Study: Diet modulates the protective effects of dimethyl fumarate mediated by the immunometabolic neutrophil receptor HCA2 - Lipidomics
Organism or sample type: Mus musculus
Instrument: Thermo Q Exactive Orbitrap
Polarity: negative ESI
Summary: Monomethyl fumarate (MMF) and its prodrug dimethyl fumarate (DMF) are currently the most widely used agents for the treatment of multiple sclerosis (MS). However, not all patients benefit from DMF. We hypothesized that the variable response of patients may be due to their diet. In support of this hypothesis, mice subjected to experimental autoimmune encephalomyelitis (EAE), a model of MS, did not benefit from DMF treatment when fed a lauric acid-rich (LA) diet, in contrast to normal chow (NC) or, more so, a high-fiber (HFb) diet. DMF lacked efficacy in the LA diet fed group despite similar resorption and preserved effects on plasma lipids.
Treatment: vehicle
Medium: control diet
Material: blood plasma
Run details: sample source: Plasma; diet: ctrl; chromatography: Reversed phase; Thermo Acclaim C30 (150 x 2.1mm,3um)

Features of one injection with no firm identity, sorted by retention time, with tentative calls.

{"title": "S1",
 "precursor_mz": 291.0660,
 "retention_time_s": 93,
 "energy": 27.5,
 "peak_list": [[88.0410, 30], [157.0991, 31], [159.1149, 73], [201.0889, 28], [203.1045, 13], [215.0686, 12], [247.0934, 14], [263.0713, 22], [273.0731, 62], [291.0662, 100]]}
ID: Losses from the precursor: CO to 263.0713. Fragments with one fitting formula: 88.0410 C3H6NO2-. The spectrum may be mixed.

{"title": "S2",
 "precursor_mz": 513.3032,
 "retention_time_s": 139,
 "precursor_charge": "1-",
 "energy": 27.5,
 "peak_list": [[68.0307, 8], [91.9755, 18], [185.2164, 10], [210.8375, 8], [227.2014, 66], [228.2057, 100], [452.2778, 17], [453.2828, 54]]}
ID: The ion is C23H47NO9P-. What was isolated is the M+1 isotope of that ion.

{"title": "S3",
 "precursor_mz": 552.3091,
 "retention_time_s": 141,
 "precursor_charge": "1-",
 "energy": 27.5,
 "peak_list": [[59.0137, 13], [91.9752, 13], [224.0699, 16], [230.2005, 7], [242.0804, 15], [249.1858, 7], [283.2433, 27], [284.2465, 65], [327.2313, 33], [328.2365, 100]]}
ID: The ion is C29H47NO7P-. Another ion of the same compound would help confirm this.

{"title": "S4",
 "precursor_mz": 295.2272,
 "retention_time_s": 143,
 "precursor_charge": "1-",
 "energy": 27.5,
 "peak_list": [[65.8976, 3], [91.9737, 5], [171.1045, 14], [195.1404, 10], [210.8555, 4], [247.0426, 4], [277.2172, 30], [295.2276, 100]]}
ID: Tentatively the lipid FA 18:2;O (C18H32O3, [M-H]-). Estimated probability 0.56.
Peak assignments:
- 171.1045: C9H15O3-
- 195.1404: C12H19O2-
- 277.2172: C18H29O2- loss of H2O
- 295.2276: C18H31O3- precursor

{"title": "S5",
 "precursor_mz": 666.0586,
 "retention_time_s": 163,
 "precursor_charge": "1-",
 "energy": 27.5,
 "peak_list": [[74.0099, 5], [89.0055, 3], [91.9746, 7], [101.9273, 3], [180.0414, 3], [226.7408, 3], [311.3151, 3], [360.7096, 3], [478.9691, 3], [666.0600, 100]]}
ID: Reads as inorganic or metal-containing ion. Estimated probability 0.65.

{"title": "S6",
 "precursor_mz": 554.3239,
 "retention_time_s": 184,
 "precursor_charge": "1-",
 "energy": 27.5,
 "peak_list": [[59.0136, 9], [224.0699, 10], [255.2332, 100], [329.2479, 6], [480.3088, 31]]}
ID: Fragments with one fitting formula: 59.0136 C2H3O2-. Formula candidates: C31H44N3O6-, score 0.20. The spectrum may be mixed.

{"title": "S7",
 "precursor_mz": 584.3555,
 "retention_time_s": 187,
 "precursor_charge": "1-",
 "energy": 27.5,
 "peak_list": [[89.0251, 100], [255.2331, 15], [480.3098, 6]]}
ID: Tentatively the lipid LPC 18:0;O (C26H54NO8P, [M+HCOO]-). This scan alone may not settle the call. Estimated probability 0.64.
Peak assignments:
- 89.0251: C3H5O3-
- 255.2331: C16H31O2-
- 480.3098: C23H47NO7P-

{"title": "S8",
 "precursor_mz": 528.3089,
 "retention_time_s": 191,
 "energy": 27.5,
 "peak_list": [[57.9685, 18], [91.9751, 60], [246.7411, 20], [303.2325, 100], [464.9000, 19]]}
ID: Tentative composition C27H47NO7P-. Another ion of the same compound would help confirm this.

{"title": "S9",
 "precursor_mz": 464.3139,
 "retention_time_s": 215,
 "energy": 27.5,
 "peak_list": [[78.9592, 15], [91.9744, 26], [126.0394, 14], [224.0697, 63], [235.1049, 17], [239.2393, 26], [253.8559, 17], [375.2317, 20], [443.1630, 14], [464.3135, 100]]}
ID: Formula candidates: C23H47NO6P-, score 0.69. The first would be C23H48NO6P as [M-H]-. Under C23H47NO6P-: fragment formulas: 375.2317 C19H36O5P-, 239.2393 C16H31O-, 224.0697 C7H15NO5P-, 78.9592 O3P-.

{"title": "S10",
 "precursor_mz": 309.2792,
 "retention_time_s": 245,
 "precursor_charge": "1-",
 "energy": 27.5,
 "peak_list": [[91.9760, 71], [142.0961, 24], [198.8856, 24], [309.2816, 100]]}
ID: Tentative composition C20H37O2-.

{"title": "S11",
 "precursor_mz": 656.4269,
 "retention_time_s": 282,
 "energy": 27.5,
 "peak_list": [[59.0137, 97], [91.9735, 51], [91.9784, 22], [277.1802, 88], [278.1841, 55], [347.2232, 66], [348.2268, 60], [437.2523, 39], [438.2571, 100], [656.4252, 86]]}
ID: The ion is C39H59O8-. What was isolated is the M+1 isotope of that ion.

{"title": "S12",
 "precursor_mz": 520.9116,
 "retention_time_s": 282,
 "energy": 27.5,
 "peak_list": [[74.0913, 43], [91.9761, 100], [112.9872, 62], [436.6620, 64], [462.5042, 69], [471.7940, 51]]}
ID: Reads as inorganic or metal-containing ion. Estimated probability 0.65.

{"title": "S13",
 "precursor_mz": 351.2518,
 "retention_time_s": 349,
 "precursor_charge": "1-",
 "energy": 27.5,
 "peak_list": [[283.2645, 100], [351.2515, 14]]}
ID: Tentative composition C21H35O4-. Estimated probability 0.63.

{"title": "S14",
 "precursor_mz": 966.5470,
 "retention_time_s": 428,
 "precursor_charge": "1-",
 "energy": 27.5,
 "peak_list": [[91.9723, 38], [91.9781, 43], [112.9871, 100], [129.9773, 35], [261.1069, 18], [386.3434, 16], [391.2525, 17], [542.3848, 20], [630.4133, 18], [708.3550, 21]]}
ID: Tentative composition C52H82NNaO12P-. Another ion of the same compound would help confirm this. Estimated probability 0.58.
Peak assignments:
- 112.9871: C2H2NaO4-
- 129.9773: CHNNaO5-

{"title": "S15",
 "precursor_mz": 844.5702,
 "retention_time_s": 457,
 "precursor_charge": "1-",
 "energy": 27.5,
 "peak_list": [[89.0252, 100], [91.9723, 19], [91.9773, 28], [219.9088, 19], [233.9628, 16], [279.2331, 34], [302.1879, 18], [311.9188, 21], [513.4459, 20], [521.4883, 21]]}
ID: Fragments with one fitting formula: 89.0252 C3H5O3-. Commonly read as 89.0252 (lactate), though other structures fit.

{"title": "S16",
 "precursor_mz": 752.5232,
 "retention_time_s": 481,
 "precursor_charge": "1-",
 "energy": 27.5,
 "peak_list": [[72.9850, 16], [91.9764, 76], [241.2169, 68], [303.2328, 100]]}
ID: Ion C42H75NO8P-, likely [M-H]- of C42H76NO8P; structure open. Likely class: Glycerophospholipids. Estimated probability 0.72.
Peak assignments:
- 241.2169: C15H29O2-
- 303.2328: C20H31O2-
Structure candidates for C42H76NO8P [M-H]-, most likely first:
- CCC=CCC=CCC=CCC=CCCCCCCC(=O)OC(COC(=O)CCCCCCCCCCCCCC)COP(=O)(O)OCCN(C)C (0.07)
- CCCCCC=CCC=CCC=CCC=CCCCC(=O)OCC(COP(=O)(O)OCCN(C)C)OC(=O)CCCCCCCCCCCCCC (0.04)
- none of these (0.89)

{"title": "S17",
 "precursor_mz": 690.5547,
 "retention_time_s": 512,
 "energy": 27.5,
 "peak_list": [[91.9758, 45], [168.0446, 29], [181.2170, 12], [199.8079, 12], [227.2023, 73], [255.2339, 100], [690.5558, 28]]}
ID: Formula candidates: C38H76NO9-, score 0.28. The spectrum may be mixed.

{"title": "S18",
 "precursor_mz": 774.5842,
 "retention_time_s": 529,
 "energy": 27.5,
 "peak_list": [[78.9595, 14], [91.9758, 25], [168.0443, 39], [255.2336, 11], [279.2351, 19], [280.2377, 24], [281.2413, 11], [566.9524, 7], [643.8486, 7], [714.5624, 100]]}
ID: Likely the lipid SM 36:2;O2 (C41H81N2O6P, [M+HCOO]-). What was isolated is the M+1 isotope of that ion. Estimated probability 0.89.

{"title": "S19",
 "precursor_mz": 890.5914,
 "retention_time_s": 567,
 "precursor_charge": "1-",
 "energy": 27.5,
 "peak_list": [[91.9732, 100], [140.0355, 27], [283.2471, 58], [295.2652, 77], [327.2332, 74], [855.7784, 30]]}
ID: Tentative composition C50H85NO10P-. Some main peaks are unassigned, so the spectrum may be mixed.

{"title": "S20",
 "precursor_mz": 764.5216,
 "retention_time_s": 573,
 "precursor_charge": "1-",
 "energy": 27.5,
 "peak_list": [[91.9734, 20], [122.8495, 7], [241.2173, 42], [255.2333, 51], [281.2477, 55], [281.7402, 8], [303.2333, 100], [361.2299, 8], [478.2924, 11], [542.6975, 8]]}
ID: Ion C43H75NO8P-, likely [M-H]- of C43H76NO8P; structure open. Likely class: Glycerophospholipids. Estimated probability 0.86.
Peak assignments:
- 241.2173: C15H29O2-
- 255.2333: C16H31O2-
- 281.2477: C18H33O2-
- 303.2333: C20H31O2-
- 478.2924: C23H45NO7P-

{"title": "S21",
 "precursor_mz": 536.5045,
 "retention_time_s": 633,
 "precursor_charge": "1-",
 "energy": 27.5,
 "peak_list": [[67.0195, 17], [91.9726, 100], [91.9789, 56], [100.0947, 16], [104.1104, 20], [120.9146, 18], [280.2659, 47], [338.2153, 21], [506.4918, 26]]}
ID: Tentative composition C34H66NO3-. Some main peaks are unassigned, so the spectrum may be mixed.

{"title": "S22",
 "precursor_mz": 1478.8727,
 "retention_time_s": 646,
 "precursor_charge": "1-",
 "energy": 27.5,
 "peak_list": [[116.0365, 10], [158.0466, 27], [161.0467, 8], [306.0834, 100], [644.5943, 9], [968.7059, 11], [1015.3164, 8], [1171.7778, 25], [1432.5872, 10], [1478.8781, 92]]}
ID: Fragments with one fitting formula: 116.0365 C4H6NO3-.

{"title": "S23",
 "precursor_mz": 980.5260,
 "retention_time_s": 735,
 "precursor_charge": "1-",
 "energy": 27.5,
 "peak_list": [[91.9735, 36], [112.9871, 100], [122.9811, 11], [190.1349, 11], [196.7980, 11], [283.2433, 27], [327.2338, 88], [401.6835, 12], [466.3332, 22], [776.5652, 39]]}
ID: Tentative composition C52H80NNaO13P-. Another ion of the same compound would help confirm this. Estimated probability 0.75.
Peak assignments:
- 112.9871: C2H2NaO4-

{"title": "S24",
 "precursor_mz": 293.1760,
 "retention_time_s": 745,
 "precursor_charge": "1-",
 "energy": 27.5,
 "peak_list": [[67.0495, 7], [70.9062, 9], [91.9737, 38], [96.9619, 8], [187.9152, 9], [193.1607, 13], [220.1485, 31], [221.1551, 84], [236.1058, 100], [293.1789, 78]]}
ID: Likely Myristyl sulfate, CCCCCCCCCCCCCCOS(=O)(=O)O or a close isomer (C14H30O4S, [M-H]-).

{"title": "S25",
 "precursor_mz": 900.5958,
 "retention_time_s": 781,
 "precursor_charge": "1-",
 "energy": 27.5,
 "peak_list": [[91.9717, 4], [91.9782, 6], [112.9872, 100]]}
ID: Tentative composition C48H87NO12P-. Another ion of the same compound would help confirm this. Estimated probability 0.77.
Peak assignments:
- 112.9872: C4HO4-

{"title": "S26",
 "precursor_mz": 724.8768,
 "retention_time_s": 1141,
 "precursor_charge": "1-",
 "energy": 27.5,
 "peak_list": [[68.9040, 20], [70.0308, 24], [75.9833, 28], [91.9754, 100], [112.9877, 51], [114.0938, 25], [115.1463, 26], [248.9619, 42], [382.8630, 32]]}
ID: Fragments with one fitting formula: 114.0938 C6H12NO-, 70.0308 C3H4NO-.
